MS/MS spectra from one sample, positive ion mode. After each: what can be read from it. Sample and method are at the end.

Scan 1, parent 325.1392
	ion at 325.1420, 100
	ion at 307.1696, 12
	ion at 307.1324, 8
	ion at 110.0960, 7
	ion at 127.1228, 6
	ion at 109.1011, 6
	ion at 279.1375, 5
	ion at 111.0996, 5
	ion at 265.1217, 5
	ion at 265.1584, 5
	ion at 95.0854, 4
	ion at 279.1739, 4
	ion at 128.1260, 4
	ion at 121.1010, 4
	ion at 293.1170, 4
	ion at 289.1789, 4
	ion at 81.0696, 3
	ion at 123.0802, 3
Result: Best ion formula, uncertain: C18H22NaO4+. Another ion of the same compound would help confirm this. Observed at 16.8 min.

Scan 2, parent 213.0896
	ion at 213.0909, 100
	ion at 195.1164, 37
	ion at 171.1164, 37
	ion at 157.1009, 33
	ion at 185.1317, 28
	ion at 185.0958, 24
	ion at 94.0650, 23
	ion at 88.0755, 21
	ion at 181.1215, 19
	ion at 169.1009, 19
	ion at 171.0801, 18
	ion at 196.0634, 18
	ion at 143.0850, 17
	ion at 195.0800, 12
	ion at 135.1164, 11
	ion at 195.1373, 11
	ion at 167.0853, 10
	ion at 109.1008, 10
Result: Best ion formula, uncertain: C14H13O2+. This spectrum alone may not be enough to confirm it. Observed at 16.7 min.

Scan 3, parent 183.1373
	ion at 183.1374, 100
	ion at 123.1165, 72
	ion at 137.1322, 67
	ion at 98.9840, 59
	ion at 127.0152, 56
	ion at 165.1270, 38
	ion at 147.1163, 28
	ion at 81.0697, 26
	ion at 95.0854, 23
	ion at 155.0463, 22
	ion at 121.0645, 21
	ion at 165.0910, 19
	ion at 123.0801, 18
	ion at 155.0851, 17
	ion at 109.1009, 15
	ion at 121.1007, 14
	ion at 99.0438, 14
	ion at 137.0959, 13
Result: Ion C11H19O2+, likely [M+H]+ of C11H18O2; structure open. Observed at 16.8 min.
Annotated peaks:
  81.0697: C6H9+
  95.0854: C7H11+
  99.0438: C5H7O2+
  109.1009: C8H13+
  121.0645: C8H9O+
  121.1007: C9H13+
  123.0801: C8H11O+
  123.1165: C9H15+
  137.0959: C9H13O+
  137.1322: C10H17+
  147.1163: C11H15+
  165.1270: C11H17O+
  183.1374: precursor
Possible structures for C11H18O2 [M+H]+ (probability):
  6-(3-hexenyl)tetrahydro-2H-pyran-2-one, CCC=CCCC1CCCC(=O)O1 (15%)
  4-Hydroxy-4-methyl-7-decenoic acid gamma-lactone, CCC=CCCC1(C)CCC(=O)O1 (6%)
  something else (79%)

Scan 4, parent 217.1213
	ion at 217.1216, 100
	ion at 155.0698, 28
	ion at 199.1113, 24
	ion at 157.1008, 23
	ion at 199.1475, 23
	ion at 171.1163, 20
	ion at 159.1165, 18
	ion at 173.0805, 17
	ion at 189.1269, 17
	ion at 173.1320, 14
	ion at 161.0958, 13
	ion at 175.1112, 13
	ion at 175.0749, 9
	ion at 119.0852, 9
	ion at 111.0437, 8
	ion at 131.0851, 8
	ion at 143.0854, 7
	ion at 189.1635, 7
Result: Ion formula C14H17O2+; adduct and structure open. Observed at 16.7 min.
Annotated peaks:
  111.0437: C6H7O2+
  119.0852: C9H11+
  131.0851: C10H11+
  143.0854: C11H11+
  157.1008: C12H13+
  159.1165: C12H15+
  161.0958: C11H13O+
  171.1163: C13H15+
  173.1320: C13H17+
  175.0749: C11H11O2+
  175.1112: C12H15O+
  189.1269: C13H17O+
  199.1113: C14H15O+
  217.1216: precursor

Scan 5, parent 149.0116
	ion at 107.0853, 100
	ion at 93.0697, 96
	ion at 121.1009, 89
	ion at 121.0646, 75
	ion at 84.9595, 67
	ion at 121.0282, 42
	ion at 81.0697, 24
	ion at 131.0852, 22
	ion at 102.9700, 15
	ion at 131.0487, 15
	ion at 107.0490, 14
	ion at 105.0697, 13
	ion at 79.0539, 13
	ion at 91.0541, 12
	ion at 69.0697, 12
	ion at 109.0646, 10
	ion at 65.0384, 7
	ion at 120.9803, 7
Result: Losses from the precursor: C2H6O to 102.9700. Observed at 16.7 min.

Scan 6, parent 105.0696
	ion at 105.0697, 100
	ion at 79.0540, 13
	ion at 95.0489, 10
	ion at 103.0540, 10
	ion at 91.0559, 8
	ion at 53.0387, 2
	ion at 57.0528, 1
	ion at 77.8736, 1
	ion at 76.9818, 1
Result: Ion formula C8H9+; adduct and structure open. This scan alone may not settle the call. Observed at 16.8 min.

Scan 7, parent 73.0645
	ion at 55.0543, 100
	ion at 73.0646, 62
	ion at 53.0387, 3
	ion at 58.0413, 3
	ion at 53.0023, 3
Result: Ion C4H9O+, likely [M+H]+ of C4H8O; structure open. Observed at 16.8 min.
Annotated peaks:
  55.0543: C4H7+
  73.0646: precursor
Possible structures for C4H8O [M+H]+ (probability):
  Butanone, CCC(C)=O (47%)
  2-methylpropanal, CC(C)C=O (11%)
  something else (42%)

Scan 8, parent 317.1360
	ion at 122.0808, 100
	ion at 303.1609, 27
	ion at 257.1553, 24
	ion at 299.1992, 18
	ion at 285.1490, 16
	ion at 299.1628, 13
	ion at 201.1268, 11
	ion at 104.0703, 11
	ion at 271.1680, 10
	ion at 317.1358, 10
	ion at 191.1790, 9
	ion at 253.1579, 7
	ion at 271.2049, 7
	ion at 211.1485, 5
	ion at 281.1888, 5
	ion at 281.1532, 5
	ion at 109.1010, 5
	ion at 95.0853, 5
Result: Best ion formula, uncertain: C16H22NaO5+. Another ion of the same compound would help confirm this. Some main peaks are unassigned, so the spectrum may be mixed. Observed at 16.8 min.

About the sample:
Acquired on: Q Exactive HF
Setting: river, Luxembourg monitoring
Method: LC-HRMS Q Exactive HF, positive mode
Material: river surface water
Extract: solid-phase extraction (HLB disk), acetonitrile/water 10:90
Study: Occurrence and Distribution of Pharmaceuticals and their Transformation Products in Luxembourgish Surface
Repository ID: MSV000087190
